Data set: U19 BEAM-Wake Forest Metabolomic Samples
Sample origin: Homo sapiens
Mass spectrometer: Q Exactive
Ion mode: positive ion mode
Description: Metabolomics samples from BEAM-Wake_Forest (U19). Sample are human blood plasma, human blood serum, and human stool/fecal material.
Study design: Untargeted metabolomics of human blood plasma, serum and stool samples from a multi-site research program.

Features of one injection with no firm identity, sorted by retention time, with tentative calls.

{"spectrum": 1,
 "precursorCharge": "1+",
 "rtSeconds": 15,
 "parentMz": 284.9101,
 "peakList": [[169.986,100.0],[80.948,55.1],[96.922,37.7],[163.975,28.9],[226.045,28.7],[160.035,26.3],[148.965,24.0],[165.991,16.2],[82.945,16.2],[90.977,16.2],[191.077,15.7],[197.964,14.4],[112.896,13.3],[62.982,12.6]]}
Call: Reads as inorganic or metal-containing ion. This scan alone may not settle the call.

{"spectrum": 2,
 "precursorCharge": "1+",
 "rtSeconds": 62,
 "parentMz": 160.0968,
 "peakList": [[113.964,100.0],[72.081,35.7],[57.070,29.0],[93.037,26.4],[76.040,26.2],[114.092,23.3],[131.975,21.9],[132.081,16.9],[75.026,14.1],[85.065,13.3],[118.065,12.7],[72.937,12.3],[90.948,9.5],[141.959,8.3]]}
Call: C7H14NO3+; most likely C7H13NO3 as [M+H]+. No structure assigned. Much of the strong signal is not assigned to this ion.

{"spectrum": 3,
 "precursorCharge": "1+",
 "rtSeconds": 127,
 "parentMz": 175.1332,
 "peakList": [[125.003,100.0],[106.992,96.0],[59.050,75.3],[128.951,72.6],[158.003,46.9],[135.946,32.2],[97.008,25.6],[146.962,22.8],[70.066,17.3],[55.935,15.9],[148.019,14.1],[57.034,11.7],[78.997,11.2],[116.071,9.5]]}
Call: By mass alone: 116.071 C5H10NO2+, 59.050 C3H7O+, 57.034 C3H5O+. Formula: undetermined. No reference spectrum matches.

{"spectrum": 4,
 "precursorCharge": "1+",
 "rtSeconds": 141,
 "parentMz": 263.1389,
 "peakList": [[70.066,100.0,"C4H8N+"],[263.139,22.4,"C14H19N2O3+ (precursor)"],[116.071,19.8,"C5H10NO2+"],[137.060,14.3,"C8H9O2+"],[120.081,12.3,"C8H10N+"],[91.889,11.1],[247.101,10.2],[124.003,8.3],[123.080,8.1,"C8H11O+"],[125.834,7.5],[80.946,7.2]]}
Call: [M+H]+ of C14H18N2O3; a weak lead is Prolylyphenylalanine, O=C(O)C(Cc1ccccc1)NC(=O)C1CCCN1 or something close to it. Class: Carboxylic acids and derivatives.
Possible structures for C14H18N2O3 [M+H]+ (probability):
- Prolylyphenylalanine, O=C(O)C(Cc1ccccc1)NC(=O)C1CCCN1 (56%)
- other (44%)

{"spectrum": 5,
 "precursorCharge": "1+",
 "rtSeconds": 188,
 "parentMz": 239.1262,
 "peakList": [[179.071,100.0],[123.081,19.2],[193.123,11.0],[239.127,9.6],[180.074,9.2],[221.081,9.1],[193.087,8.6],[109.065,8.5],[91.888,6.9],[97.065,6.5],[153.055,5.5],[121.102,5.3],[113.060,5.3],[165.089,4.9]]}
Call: By mass alone: 153.055 C8H9O3+, 123.081 C8H11O+, 121.102 C9H13+, 113.060 C6H9O2+, 109.065 C7H9O+, 97.065 C6H9O+. Formula: undetermined. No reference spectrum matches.

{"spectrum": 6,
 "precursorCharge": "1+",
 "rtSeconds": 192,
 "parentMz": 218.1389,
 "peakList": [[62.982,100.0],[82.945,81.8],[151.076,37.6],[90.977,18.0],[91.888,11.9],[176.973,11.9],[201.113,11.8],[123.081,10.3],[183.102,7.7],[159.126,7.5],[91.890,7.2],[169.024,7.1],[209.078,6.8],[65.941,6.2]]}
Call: Best ion formula, uncertain: C10H20NO4+. Much of the strong signal is not assigned to this ion.

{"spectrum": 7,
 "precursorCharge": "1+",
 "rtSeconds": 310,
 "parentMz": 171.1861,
 "peakList": [[100.112,100.0,"C6H14N+ (loss of C4H9N)"],[142.147,38.5],[150.015,27.9],[122.020,19.1],[89.071,18.0],[148.977,14.4],[132.004,12.6],[130.967,12.1],[111.081,11.2],[128.144,10.3,"C8H18N+ (loss of C2H5N)"],[113.108,10.2,"C6H13N2+ (loss of C4H10)"],[72.045,9.3],[149.941,8.6],[83.086,8.5,"C6H11+ (loss of C4H12N2)"]]}
Call: C10H23N2+; most likely C10H22N2 as [M+H]+. No structure assigned.
Possible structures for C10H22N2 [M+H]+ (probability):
- N,N,N',N'-tetraethylethene-1,2-diamine, CCN(C=CN(CC)CC)CC (17%)
- other (83%)

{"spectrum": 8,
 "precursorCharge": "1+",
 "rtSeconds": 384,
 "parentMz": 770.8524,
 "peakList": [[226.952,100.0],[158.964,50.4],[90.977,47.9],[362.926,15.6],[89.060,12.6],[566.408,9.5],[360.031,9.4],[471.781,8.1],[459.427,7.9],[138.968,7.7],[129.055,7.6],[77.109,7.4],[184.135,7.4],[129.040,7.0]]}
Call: By mass alone: 129.055 C6H9O3+, 89.060 C4H9O2+. Formula: undetermined. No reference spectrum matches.

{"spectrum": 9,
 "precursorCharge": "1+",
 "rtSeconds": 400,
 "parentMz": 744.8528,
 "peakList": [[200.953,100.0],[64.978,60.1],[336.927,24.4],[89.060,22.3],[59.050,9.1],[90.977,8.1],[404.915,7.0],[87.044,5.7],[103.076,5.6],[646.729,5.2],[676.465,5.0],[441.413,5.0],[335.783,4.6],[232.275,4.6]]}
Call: By mass alone: 103.076 C5H11O2+, 89.060 C4H9O2+, 87.044 C4H7O2+, 59.050 C3H7O+. Formula: undetermined. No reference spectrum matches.
